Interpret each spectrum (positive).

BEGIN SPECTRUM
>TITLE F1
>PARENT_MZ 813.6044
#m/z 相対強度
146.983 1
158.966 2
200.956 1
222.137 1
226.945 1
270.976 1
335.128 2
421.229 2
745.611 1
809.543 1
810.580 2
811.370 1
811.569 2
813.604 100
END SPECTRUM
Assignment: Best ion formula, uncertain: C45H86N2O8P+. Another ion of the same compound would help confirm this. Confidence 0.71. tR 565 s.
Fragment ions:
146.983 = C4H4O4P+
813.604 = C45H86N2O8P+ (precursor)

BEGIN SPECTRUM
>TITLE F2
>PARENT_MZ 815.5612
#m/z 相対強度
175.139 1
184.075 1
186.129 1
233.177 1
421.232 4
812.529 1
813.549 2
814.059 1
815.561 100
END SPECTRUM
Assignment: Best ion formula, uncertain: C46H81NaO8P+. Another ion of the same compound would help confirm this. tR 524 s.

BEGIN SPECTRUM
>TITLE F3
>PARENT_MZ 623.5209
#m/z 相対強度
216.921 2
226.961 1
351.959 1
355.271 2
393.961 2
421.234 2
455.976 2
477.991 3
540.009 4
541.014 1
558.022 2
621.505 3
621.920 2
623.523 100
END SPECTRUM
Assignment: Best ion formula, uncertain: C38H71O6+. This scan alone may not settle the call. tR 603 s.

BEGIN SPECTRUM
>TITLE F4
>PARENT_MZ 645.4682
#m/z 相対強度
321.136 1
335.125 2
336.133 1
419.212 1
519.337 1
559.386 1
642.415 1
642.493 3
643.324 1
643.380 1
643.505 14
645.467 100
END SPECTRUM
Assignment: Best ion formula, uncertain: C37H66NaO7+. This scan alone may not settle the call. tR 534 s.

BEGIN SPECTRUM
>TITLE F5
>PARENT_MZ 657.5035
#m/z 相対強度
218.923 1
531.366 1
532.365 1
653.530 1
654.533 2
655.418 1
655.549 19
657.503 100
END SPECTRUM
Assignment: Best ion formula, uncertain: C39H70NaO6+. This scan alone may not settle the call. tR 580 s.

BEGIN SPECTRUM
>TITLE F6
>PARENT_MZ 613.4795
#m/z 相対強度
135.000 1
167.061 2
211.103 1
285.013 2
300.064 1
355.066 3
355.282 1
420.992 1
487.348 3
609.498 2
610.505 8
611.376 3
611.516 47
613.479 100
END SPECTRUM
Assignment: Best ion formula, uncertain: C37H66NaO5+. Another ion of the same compound would help confirm this. tR 587 s.

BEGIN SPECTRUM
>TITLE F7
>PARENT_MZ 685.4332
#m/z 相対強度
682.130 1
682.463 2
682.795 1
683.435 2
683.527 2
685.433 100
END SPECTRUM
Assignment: Best ion formula, uncertain: C42H63NaO4P+. Another ion of the same compound would help confirm this. tR 586 s.

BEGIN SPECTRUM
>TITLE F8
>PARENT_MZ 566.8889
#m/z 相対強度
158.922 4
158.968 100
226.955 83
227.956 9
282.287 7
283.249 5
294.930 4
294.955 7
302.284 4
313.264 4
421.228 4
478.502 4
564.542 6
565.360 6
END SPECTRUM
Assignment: Reads as inorganic or metal-containing ion. Confidence 0.80. tR 663 s.

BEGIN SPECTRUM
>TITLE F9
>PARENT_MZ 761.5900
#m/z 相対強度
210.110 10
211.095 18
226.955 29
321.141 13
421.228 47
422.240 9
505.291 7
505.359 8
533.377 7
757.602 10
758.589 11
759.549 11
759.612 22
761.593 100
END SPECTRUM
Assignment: Best ion formula, uncertain: C42H83NO8P+. The selected precursor is its M+1 isotope peak. tR 643 s.

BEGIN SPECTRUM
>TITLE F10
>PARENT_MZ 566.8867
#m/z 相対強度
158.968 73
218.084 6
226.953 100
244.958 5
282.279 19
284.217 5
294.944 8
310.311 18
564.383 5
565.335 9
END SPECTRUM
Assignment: Reads as inorganic or metal-containing ion. Confidence 0.80. tR 644 s.

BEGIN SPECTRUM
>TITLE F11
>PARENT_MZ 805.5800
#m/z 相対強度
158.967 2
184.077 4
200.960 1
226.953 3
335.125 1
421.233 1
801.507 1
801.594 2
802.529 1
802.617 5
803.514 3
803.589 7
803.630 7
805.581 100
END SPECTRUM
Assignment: Unassigned. tR 549 s.

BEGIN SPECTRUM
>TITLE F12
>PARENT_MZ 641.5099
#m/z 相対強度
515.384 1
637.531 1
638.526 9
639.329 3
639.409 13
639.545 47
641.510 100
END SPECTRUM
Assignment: Reads as inorganic or metal-containing ion. Confidence 0.80. tR 614 s.

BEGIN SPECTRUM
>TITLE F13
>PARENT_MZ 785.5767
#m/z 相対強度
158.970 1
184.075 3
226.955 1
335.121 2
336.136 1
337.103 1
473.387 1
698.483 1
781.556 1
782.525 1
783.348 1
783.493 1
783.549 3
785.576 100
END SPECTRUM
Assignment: Best ion formula, uncertain: C43H82N2O8P+. tR 544 s.

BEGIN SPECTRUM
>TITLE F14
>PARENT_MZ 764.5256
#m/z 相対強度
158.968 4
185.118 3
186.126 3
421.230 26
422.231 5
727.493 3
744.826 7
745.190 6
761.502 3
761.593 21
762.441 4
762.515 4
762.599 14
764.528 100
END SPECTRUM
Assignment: Best ion formula, uncertain: C43H75NO8P+. This scan alone may not settle the call. tR 667 s.

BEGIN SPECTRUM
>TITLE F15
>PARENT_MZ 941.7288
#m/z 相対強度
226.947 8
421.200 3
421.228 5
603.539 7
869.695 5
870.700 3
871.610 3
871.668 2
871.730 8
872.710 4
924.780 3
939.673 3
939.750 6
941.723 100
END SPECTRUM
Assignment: Best ion formula, uncertain: C53H102N2O9P+. Confidence 0.58. tR 651 s.
Fragment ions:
870.700 = C50H97NO8P+ (loss of C3H5NO)
871.668 = C52H92N2O6P+ (loss of CH10O3)
872.710 = C50H99NO8P+ (loss of C3H3NO)
941.723 = C53H102N2O9P+ (precursor)
Candidates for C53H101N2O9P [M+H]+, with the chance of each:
CCCCCCCCC=CCCCCCCCC(=O)OCC(COP(=O)(O)OCCNC(=O)CCCCCCCCCCCN)OC(=O)CCCCCCCC=CCCCCCCCC, p=0.30
other, p=0.70

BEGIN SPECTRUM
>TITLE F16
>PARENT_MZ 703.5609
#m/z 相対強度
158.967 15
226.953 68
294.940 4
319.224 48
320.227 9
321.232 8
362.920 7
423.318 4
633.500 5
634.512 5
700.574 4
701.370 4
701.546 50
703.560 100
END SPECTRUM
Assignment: Best ion formula, uncertain: C45H76NaO4+. Another ion of the same compound would help confirm this. tR 644 s.

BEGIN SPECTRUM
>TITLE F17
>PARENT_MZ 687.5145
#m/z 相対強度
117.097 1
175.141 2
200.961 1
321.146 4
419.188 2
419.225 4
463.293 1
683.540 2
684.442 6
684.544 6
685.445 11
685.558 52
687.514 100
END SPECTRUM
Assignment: Best ion formula, uncertain: C40H72NaO7+. Another ion of the same compound would help confirm this. tR 565 s.

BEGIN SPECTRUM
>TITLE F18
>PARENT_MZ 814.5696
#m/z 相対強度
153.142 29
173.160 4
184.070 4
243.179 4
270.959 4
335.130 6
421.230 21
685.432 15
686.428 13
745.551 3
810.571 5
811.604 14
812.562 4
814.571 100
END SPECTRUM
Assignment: Best ion formula, uncertain: C48H81NO7P+. Another ion of the same compound would help confirm this. tR 588 s.

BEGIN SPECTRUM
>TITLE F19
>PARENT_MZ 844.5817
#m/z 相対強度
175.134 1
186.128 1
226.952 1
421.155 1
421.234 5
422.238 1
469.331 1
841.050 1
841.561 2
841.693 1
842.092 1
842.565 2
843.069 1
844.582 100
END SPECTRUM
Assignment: Composition C47H84NNaO8P+; not identified further. Another ion of the same compound would help confirm this. tR 532 s.

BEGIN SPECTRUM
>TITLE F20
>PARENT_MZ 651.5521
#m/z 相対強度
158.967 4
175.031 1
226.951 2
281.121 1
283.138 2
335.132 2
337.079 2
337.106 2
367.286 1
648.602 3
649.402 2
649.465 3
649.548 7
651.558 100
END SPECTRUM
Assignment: Best ion formula, uncertain: C40H75O6+. This scan alone may not settle the call. tR 638 s.

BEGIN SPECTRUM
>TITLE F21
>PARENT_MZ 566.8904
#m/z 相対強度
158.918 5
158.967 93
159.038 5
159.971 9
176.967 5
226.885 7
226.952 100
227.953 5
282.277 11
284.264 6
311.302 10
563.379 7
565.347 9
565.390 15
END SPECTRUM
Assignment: Reads as salt cluster ion (C8O8F12Na5+). Confidence 0.86. tR 645 s.

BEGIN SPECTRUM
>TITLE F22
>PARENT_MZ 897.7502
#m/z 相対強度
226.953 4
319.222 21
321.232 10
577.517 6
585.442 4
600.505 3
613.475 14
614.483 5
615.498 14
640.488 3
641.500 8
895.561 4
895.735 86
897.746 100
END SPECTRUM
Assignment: Best ion formula, uncertain: C55H102NaO7+. tR 618 s.

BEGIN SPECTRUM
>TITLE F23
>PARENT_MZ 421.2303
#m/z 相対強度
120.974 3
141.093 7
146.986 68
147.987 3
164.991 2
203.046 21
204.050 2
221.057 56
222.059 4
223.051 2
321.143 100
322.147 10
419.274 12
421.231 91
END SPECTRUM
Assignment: Composition C18H39NaO7P+; not identified further. tR 587 s.

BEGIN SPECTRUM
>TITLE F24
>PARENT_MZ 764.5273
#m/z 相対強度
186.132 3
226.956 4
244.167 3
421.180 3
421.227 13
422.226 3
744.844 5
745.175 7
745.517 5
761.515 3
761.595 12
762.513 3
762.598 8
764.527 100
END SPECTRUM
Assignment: Best ion formula, uncertain: C43H75NO8P+. This scan alone may not settle the call. tR 668 s.

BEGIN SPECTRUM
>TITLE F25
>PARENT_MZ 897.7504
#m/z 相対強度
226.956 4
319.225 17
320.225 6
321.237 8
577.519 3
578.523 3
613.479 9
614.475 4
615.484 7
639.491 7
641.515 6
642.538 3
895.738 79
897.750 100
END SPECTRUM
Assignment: Best ion formula, uncertain: C55H102NaO7+. tR 619 s.

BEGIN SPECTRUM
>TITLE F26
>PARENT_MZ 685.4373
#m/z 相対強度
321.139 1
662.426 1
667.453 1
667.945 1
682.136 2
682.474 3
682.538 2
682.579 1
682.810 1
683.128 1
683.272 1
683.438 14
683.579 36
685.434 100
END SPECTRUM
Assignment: Best ion formula, uncertain: C42H63NaO4P+. Another ion of the same compound would help confirm this. tR 598 s.

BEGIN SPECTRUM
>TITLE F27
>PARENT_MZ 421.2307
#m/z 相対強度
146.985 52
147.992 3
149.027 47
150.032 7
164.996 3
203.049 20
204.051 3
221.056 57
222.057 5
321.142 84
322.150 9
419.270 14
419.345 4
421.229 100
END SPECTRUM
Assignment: [M+Na]+ of C18H39O7P; best candidate, uncertain: Tri(butoxyethyl)phosphate, CCCCOCCOP(=O)(OCCOCCCC)OCCOCCCC. Confidence 0.63. tR 521 s.
Fragment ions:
146.985 = C4H4O4P+
321.142 = C12H27NaO6P+ (loss of C6H12O)
421.229 = C18H39NaO7P+ (precursor)
Candidates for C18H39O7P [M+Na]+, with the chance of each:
Tri(butoxyethyl)phosphate, CCCCOCCOP(=O)(OCCOCCCC)OCCOCCCC, p=0.63
tris[2-(2-methylpropoxy)ethyl] phosphate, CC(C)COCCOP(=O)(OCCOCC(C)C)OCCOCC(C)C, p=0.09
tris(6-hydroxyhexyl) phosphate, O=P(OCCCCCCO)(OCCCCCCO)OCCCCCCO, p=0.07
tris(2-butan-2-yloxyethyl) phosphate, CCC(C)OCCOP(=O)(OCCOC(C)CC)OCCOC(C)CC, p=0.03
other, p=0.18

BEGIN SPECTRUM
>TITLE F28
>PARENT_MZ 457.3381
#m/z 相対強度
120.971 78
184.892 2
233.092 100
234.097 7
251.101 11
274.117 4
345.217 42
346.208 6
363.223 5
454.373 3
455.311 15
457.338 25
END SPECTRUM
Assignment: [M+Na]+ of C24H51O4P, probably Tris(2-ethylhexyl)phosphate, CCCCC(CC)COP(=O)(OCC(CC)CCCC)OCC(CC)CCCC. tR 521 s.

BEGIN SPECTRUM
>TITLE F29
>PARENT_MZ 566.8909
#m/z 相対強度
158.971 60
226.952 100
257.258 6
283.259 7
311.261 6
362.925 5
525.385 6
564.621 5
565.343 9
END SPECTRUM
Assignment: Reads as salt cluster ion (C8O8F12Na5+). This scan alone may not settle the call. Confidence 0.80. tR 631 s.

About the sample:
Source given for the study: animalia
Instrument: maXis
Preparation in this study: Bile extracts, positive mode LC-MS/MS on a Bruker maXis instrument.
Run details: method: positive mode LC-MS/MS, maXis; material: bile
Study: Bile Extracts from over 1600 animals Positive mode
Tags: Bile Acids, Animals, Bile Salts
Repository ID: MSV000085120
